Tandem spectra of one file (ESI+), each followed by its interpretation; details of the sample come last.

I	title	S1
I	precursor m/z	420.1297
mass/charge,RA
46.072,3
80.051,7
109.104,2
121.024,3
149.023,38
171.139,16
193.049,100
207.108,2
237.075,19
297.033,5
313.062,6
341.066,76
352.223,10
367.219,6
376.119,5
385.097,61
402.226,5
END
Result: Tentatively O=C(O)c1ccc(C(=O)OCCOC(=O)c2ccc(C(=O)OCCO)cc2)cc1 (C20H18O9, [M+NH4]+). Estimated probability 0.60. It comes off at 4.5 min.
Assigned peaks: 341.066 C18H13O7+; 237.075 C12H13O5+; 193.049 C10H9O4+; 149.023 C8H5O3+
Ranked candidates for C20H18O9 [M+NH4]+: O=C(O)c1ccc(C(=O)OCCOC(=O)c2ccc(C(=O)OCCO)cc2)cc1 (0.60); O=C(O)c1cccc(C(=O)OCCOC(=O)c2ccc(C(=O)OCCO)cc2)c1 (0.05); not listed (0.35)

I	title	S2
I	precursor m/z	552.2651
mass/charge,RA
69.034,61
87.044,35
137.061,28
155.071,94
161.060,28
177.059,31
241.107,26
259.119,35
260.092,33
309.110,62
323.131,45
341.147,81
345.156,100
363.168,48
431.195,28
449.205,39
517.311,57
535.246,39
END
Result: Composition C24H42NO13+; not identified further. Likely class: Carboxylic acids and derivatives. This scan alone may not settle the call. Estimated probability 0.97. It comes off at 4.6 min.
Assigned peaks: 363.168 C16H27O9+; 345.156 C16H25O8+; 323.131 C13H23O9+; 260.092 C14H14NO4+; 259.119 C12H19O6+; 241.107 C12H17O5+; 161.060 C10H9O2+; 155.071 C8H11O3+; 137.061 C8H9O2+; 87.044 C4H7O2+; 69.034 C4H5O+

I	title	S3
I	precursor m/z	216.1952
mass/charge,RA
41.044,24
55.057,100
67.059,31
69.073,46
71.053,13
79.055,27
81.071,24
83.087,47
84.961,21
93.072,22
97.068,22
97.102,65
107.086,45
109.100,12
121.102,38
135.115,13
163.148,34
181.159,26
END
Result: Composition C12H26NO2+; not identified further. This scan alone may not settle the call. Much of the strong signal is not assigned to this ion. It comes off at 4.5 min.

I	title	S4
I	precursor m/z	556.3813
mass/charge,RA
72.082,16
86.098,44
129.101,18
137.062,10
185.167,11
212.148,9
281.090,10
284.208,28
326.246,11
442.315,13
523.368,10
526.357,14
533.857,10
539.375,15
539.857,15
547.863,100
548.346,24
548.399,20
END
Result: Low-mass fragments fit 86.098 C5H12N+, 72.082 C4H10N+. Often a marker: 86.098 (leucine or isoleucine immonium); isomers are possible. Formula: undetermined. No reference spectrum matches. It comes off at 4.7 min.

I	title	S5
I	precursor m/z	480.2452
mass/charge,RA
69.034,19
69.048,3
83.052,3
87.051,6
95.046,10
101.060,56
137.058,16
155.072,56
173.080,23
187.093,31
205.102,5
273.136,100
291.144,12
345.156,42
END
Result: Composition C21H38NO11+; not identified further. This scan alone may not settle the call. Estimated probability 0.97. It comes off at 4.6 min.
Assigned peaks: 345.156 C16H25O8+; 291.144 C13H23O7+; 205.102 C16H13+; 173.080 C8H13O4+; 137.058 C8H9O2+; 101.060 C5H9O2+; 69.034 C4H5O+

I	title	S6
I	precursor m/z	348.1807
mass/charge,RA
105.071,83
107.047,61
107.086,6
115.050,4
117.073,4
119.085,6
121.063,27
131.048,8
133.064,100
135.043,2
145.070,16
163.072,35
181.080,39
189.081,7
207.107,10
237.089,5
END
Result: Tentative composition C19H26NO5+. Another ion of the same compound would help confirm this. Estimated probability 0.78. It comes off at 4.8 min.
Assigned peaks: 133.064 C9H9O+; 131.048 C9H7O+; 121.063 C8H9O+; 119.085 C9H11+; 107.086 C8H11+; 105.071 C8H9+

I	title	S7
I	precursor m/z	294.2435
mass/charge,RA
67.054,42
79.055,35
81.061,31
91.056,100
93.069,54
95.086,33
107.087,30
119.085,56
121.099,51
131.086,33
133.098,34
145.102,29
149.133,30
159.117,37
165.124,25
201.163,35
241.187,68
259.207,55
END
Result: Ion C18H32NO2+, likely [M+NH4]+ of C18H28O2; structure open. Estimated probability 0.85. It comes off at 4.7 min.
Assigned peaks: 259.207 C18H27O+; 201.163 C15H21+; 159.117 C12H15+; 149.133 C11H17+; 145.102 C11H13+; 131.086 C10H11+; 119.085 C9H11+; 95.086 C7H11+; 93.069 C7H9+; 91.056 C7H7+; 79.055 C6H7+; 67.054 C5H7+
Ranked candidates for C18H28O2 [M+NH4]+: 19 norandrosterone, CC12CCC3C4CCC(O)CC4CCC3C1CCC2=O (0.48); CC12CCC3CC4CC(O)CCC4CC3C1CC(=O)C2 (0.07); CC12CCC3C(CCC4CC(=O)CC43C)C1CCC2O (0.06); CC12CCC(O)CC1CCC1C3CCC(=O)C3CCC12 (0.05); CC12CCC3C(CCC4(C)C(O)CCC34)C1CCC2=O (0.05); not listed (0.29)

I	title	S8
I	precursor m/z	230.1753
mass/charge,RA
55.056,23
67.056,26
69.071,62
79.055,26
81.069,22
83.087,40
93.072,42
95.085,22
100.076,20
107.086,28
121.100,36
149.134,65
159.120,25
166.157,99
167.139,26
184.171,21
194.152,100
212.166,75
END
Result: Composition C12H24NO3+; not identified further. This scan alone may not settle the call. It comes off at 4.4 min.

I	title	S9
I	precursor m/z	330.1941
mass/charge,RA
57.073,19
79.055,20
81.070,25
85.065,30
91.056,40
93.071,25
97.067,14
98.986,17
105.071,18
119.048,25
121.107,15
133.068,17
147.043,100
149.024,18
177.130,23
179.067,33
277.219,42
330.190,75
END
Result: Low-mass fragments fit 93.071 C7H9+, 81.070 C6H9+, 79.055 C6H7+. Formula: undetermined. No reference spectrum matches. It comes off at 4.5 min.

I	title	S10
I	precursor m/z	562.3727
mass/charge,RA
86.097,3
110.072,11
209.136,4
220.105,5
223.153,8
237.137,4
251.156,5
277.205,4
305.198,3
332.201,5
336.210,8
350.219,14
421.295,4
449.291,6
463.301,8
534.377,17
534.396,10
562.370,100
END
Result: Ion C28H48N7O5+, likely [M+H]+ of C28H47N7O5; structure open. Estimated probability 0.75. It comes off at 4.7 min.
Assigned peaks: 562.370 C28H48N7O5+ (precursor); 534.377 C27H48N7O4+; 463.301 C23H39N6O4+; 350.219 C17H28N5O3+; 305.198 C16H25N4O2+; 251.156 C17H19N2+; 237.137 C16H17N2+; 110.072 C5H8N3+; 86.097 C5H12N+

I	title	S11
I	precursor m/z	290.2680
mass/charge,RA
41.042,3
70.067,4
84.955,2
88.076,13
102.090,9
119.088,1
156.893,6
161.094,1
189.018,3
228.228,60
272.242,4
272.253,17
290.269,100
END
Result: Composition C16H36NO3+; not identified further. This scan alone may not settle the call. It comes off at 4.8 min.

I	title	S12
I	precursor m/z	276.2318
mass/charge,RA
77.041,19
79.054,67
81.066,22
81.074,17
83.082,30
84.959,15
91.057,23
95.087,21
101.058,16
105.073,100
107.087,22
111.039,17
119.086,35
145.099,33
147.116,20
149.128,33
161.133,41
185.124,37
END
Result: Low-mass fragments fit 161.133 C12H17+, 119.086 C9H11+, 107.087 C8H11+, 95.087 C7H11+. Formula: undetermined. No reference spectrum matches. It comes off at 4.6 min.

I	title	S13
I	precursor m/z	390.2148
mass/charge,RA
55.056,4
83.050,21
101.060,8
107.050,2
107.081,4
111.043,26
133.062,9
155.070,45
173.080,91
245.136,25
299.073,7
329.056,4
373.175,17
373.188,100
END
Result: Ion C18H32NO8+, likely [M+NH4]+ of C18H28O8; structure open. This scan alone may not settle the call. Estimated probability 0.92. It comes off at 4.8 min.
Assigned peaks: 373.188 C18H29O8+; 245.136 C12H21O5+; 173.080 C8H13O4+; 155.070 C8H11O3+; 111.043 C6H7O2+; 101.060 C5H9O2+; 83.050 C5H7O+
Ranked candidates for C18H28O8 [M+NH4]+: O=C1CCCCC(=O)OCCOC(=O)CCCCC(=O)OCCCCO1 (in silico) (0.10); not listed (0.90)

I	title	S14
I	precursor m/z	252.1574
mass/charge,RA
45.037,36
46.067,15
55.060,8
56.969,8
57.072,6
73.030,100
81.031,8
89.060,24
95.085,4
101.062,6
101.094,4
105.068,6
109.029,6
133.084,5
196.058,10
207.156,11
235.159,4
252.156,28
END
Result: Composition C12H23NNaO3+; not identified further. Another ion of the same compound would help confirm this. Much of the strong signal is not assigned to this ion. It comes off at 4.4 min.

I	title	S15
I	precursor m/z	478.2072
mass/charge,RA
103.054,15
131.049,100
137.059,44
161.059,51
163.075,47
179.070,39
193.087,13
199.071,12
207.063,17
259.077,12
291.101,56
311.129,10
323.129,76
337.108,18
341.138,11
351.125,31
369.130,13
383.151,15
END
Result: Tentatively COc1cc(C(O)C(COC(C)=O)Oc2ccc(C=CCOC(C)=O)cc2OC)ccc1O (C24H28O9, [M+NH4]+). Estimated probability 0.50. It comes off at 4.4 min.
Assigned peaks: 383.151 C22H23O6+; 369.130 C21H21O6+; 351.125 C21H19O5+; 341.138 C20H21O5+; 311.129 C19H19O4+; 259.077 C18H11O2+; 193.087 C11H13O3+; 179.070 C10H11O3+; 163.075 C10H11O2+; 161.059 C10H9O2+; 137.059 C8H9O2+; 131.049 C9H7O+; 103.054 C8H7+
Ranked candidates for C24H28O9 [M+NH4]+: COc1cc(C(O)C(COC(C)=O)Oc2ccc(C=CCOC(C)=O)cc2OC)ccc1O (0.50); COc1cc(C(O)C(COC(C)=O)Oc2ccc(C=CCOC(C)=O)cc2)cc(OC)c1O (0.03); not listed (0.47)

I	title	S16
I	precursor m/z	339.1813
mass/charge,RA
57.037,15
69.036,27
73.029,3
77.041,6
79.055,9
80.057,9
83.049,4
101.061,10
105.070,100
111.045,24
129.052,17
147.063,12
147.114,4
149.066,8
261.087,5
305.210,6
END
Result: Low-mass fragments fit 101.061 C5H9O2+, 79.055 C6H7+. Formula: undetermined. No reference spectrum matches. It comes off at 4.8 min.

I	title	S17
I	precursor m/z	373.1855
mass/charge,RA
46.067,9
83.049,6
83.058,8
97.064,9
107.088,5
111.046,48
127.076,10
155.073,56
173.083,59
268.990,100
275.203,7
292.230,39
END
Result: Composition C18H29O8+; not identified further. Another ion of the same compound would help confirm this. Much of the strong signal is not assigned to this ion. It comes off at 4.8 min.

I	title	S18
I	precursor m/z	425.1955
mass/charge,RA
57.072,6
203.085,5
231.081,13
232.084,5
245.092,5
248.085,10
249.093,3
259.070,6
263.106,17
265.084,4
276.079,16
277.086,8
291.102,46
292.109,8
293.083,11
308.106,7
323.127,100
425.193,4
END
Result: Ion C25H29O6+, likely [M+H]+ of C25H28O6; structure open. Estimated probability 0.71. It comes off at 4.6 min.
Assigned peaks: 425.193 C25H29O6+ (precursor); 323.127 C20H19O4+; 293.083 C18H13O4+; 291.102 C19H15O3+; 277.086 C18H13O3+; 265.084 C17H13O3+; 263.106 C18H15O2+; 231.081 C17H11O+; 203.085 C16H11+

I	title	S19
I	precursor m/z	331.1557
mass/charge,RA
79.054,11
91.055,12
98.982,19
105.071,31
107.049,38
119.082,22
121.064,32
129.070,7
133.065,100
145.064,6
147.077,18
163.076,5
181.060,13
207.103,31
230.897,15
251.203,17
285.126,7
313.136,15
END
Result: Composition C19H23O5+; not identified further. This scan alone may not settle the call. Estimated probability 0.93. It comes off at 4.8 min.
Assigned peaks: 207.103 C12H15O3+; 163.076 C10H11O2+; 145.064 C10H9O+; 133.065 C9H9O+; 129.070 C10H9+; 121.064 C8H9O+; 107.049 C7H7O+; 105.071 C8H9+; 91.055 C7H7+; 79.054 C6H7+

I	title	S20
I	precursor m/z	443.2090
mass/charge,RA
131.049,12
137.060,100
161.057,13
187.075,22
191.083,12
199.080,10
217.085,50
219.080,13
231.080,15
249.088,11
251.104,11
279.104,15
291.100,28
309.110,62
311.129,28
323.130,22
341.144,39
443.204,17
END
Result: Tentative composition C25H31O7+. This scan alone may not settle the call. Estimated probability 0.74. It comes off at 4.7 min.
Assigned peaks: 443.204 C25H31O7+ (precursor); 323.130 C20H19O4+; 311.129 C19H19O4+; 309.110 C19H17O4+; 279.104 C18H15O3+; 231.080 C17H11O+; 219.080 C16H11O+; 217.085 C13H13O3+; 199.080 C6H15O7+; 187.075 C12H11O2+; 137.060 C8H9O2+; 131.049 C9H7O+

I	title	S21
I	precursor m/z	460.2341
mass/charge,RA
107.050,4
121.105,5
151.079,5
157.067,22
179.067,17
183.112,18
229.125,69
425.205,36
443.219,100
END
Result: Composition C25H34NO7+; not identified further. This scan alone may not settle the call. Much of the strong signal is not assigned to this ion. It comes off at 4.5 min.

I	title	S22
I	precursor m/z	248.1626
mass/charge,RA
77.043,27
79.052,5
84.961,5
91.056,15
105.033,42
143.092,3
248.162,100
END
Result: Tentative composition C15H22NO2+. This scan alone may not settle the call. It comes off at 4.8 min.

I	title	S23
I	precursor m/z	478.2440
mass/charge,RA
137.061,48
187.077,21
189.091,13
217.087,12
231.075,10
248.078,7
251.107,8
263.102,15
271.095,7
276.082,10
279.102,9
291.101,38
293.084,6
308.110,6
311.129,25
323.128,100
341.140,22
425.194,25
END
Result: Ion C25H36NO8+, likely [M+NH4]+ of C25H32O8; structure open. Much of the strong signal is not assigned to this ion. It comes off at 4.5 min.

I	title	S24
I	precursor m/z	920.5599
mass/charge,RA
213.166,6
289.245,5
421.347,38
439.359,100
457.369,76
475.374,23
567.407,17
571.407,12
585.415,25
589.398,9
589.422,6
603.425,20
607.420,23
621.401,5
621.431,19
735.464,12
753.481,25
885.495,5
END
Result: Ion C46H82NO17+, likely [M+NH4]+ of C46H78O17; structure open. Likely class: Steroids and steroid derivatives. Estimated probability 0.87. It comes off at 4.7 min.
Assigned peaks: 753.481 C41H69O12+; 621.431 C36H61O8+; 621.401 C35H57O9+; 607.420 C35H59O8+; 603.425 C36H59O7+; 589.398 C31H57O10+; 571.407 C28H59O11+; 567.407 C29H59O10+; 475.374 C30H51O4+; 457.369 C30H49O3+; 439.359 C30H47O2+; 421.347 C30H45O+
Ranked candidates for C46H78O17 [M+NH4]+: Macrophyllosaponin D, CC(CCC(OC1OCC(O)C(O)C1OC1OCC(O)C(O)C1O)C(C)(C)O)C1CCC2(C)C3C(O)CC4C(C)(C)C(OC5OC(C)C(O)C(O)C5O)CC(O)C45CC35CCC12C (0.38); not listed (0.62)

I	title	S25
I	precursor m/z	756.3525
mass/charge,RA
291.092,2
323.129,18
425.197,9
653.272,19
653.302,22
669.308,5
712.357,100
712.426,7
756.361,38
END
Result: Candidate ion formulas, none certain: C47H50NO8+ (93% of fragment height). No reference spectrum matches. It comes off at 4.7 min.

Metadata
Source given for the study: unidentified soil organisms
MS platform: TripleTOF 5600
Study design: Untargeted metabolomics of soil samples was used to study how soil metabolites change under different nitrogen deposition conditions.
Material: soil
Method: positive mode, TripleTOF 5600
Study: Nitrogen deposition soil samples
